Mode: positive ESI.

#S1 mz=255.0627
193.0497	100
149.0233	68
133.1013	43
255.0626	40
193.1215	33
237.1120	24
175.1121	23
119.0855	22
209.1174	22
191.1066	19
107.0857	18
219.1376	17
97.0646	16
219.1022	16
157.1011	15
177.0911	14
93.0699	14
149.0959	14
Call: Tentative composition C10H16KO5+. This ion alone may not settle the call. Retention 4.9 min.

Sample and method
Source given for the study: environmental samples
MS platform: Q Exactive
Material: reef water dissolved organic matter
Setting: coral reef
Project: Moorea2021 Diel PearlJam Recharge
